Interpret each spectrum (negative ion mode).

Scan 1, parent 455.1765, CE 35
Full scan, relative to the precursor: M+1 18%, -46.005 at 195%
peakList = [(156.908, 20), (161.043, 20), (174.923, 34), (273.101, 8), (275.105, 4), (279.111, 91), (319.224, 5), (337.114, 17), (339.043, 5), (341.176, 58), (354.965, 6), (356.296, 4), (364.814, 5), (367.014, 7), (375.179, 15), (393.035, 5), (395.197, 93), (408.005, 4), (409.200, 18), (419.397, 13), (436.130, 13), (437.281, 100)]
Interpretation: Ion formula probably C18H31O13-. This ion alone may not settle the call. Much of the strong signal is not assigned to this ion. Retention 29.4 min.

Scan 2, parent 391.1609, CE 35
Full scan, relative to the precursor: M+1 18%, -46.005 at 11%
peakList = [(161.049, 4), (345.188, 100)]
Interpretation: Ion formula probably C17H27O10-. This ion alone may not settle the call. Much of the strong signal is not assigned to this ion. Retention 29.5 min.

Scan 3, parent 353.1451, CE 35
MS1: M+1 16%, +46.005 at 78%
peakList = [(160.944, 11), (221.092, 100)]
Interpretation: Ion formula probably C14H25O10-. A better scan would help confirm this. Much of the strong signal is not assigned to this ion. Retention 29.0 min.

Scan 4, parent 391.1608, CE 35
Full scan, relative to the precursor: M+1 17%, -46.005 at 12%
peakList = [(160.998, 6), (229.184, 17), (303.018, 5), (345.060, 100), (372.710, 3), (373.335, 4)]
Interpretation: Ion formula probably C17H27O10-. This ion alone may not settle the call. Much of the strong signal is not assigned to this ion. Retention 29.6 min.

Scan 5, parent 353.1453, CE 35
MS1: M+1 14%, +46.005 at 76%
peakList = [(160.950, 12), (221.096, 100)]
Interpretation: Ion formula probably C14H25O10-. A better scan would help confirm this. Much of the strong signal is not assigned to this ion. Retention 29.1 min.

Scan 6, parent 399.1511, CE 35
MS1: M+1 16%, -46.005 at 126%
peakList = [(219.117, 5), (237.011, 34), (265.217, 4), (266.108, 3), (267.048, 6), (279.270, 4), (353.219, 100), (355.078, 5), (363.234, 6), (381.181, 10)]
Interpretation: Ion formula probably C15H27O12-. This ion alone may not settle the call. Much of the strong signal is not assigned to this ion. Retention 29.2 min.

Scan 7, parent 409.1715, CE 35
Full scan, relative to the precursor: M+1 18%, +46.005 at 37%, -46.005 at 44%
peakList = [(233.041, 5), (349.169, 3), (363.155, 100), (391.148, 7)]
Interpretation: Composition C17H29O11-; not identified further. A better scan would help confirm this. Much of the strong signal is not assigned to this ion. Retention 29.4 min.

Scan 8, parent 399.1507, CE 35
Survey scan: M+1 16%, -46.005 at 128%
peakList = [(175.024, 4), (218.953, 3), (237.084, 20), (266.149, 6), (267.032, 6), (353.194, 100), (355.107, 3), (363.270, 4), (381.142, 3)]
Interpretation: Ion formula probably C15H27O12-. This ion alone may not settle the call. Much of the strong signal is not assigned to this ion. Retention 29.1 min.

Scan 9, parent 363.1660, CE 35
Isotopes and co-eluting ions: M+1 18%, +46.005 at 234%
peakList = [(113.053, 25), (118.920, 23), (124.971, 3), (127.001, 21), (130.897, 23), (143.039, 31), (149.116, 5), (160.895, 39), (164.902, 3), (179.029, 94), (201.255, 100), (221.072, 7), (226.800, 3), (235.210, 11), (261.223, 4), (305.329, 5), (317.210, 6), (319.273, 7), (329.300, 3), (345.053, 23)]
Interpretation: Ion formula probably C16H27O9-. This ion alone may not settle the call. Much of the strong signal is not assigned to this ion. Retention 29.2 min.

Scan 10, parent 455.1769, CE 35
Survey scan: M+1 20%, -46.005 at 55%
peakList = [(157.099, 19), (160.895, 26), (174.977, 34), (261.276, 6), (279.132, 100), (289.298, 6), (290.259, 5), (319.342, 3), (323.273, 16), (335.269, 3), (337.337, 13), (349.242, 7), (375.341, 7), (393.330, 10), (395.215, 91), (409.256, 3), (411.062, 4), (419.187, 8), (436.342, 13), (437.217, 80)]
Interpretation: Ion formula probably C18H31O13-. This ion alone may not settle the call. Much of the strong signal is not assigned to this ion. Retention 30.0 min.

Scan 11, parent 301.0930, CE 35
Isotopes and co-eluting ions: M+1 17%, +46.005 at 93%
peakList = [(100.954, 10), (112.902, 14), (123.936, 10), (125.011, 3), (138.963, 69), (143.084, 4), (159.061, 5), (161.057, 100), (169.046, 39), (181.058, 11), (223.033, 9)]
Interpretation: Ion formula probably C13H17O8-. A better scan would help confirm this. Much of the strong signal is not assigned to this ion. Retention 29.4 min.

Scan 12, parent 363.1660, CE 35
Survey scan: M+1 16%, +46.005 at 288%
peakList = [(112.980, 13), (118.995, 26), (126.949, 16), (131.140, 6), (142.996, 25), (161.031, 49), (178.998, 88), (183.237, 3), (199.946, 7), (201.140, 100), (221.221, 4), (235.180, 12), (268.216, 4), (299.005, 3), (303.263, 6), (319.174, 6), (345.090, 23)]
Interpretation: Ion formula probably C16H27O9-. This ion alone may not settle the call. Much of the strong signal is not assigned to this ion. Retention 29.1 min.

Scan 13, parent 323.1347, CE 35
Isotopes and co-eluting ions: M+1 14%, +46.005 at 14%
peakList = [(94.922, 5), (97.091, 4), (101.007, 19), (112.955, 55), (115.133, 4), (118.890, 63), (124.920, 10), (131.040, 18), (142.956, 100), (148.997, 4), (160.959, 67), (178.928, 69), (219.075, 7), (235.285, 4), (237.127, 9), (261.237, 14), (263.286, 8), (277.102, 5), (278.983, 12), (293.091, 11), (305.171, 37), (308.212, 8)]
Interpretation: Ion formula probably C13H23O9-. A better scan would help confirm this. Much of the strong signal is not assigned to this ion. Retention 29.1 min.

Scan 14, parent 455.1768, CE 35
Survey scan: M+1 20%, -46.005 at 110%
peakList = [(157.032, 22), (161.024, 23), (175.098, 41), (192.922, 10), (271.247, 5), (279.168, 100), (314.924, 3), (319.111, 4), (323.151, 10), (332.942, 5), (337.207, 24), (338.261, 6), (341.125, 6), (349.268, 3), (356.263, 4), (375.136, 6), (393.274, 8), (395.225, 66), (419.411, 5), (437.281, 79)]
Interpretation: Ion formula probably C18H31O13-. A better scan would help confirm this. Much of the strong signal is not assigned to this ion. Retention 29.8 min.

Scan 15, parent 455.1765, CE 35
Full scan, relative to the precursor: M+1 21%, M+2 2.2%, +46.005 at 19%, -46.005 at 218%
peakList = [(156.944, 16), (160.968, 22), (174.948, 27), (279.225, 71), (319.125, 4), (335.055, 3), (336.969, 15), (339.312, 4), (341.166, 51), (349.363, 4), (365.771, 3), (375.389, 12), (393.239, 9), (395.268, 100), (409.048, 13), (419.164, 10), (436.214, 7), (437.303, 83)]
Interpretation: Ion formula probably C18H31O13-. This ion alone may not settle the call. Much of the strong signal is not assigned to this ion. Retention 29.3 min.

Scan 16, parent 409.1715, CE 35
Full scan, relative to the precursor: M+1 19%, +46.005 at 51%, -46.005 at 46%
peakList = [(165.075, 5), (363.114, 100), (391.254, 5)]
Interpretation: Composition C17H29O11-; not identified further. A better scan would help confirm this. Much of the strong signal is not assigned to this ion. Retention 29.4 min.

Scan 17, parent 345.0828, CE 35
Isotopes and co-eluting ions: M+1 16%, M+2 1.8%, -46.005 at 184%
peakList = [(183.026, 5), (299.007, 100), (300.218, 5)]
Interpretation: Ion formula probably C14H17O10-. This ion alone may not settle the call. Much of the strong signal is not assigned to this ion. Retention 29.7 min.

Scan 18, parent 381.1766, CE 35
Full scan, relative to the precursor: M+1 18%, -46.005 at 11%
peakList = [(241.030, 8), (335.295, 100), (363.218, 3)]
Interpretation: Ion formula probably C16H29O10-. A better scan would help confirm this. Much of the strong signal is not assigned to this ion. Retention 29.2 min.

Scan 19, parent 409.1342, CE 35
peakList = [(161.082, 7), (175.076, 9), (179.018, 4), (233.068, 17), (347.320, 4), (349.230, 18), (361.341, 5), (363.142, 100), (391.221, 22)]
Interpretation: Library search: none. Candidate ion formulas, none certain: C21H21N4O3S- 0.09. The spectrum may be mixed. Retention 29.5 min.

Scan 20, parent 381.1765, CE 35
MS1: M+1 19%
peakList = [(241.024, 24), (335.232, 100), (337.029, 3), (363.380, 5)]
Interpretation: Ion formula probably C16H29O10-. A better scan would help confirm this. Much of the strong signal is not assigned to this ion. Retention 29.2 min.

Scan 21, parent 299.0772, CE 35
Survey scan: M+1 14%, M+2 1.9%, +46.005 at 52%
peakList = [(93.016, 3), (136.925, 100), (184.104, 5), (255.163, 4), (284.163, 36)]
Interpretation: Ion formula probably C13H15O8-. A better scan would help confirm this. Much of the strong signal is not assigned to this ion. Retention 30.1 min.

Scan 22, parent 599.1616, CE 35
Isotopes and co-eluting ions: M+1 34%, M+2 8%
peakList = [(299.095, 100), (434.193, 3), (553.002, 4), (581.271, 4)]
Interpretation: Ion formula probably C26H31O16-. Retention 29.8 min.

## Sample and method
Listed for the study as a whole: Petroselinum crispum, blank sample
Acquired on: LTQ-FT (Thermo Fisher Scientific)
Sample metadata: organism: Petroselinum crispum; cultivar: Paramount; tissue: shoot
Data set: LC-MS analysis of parsley
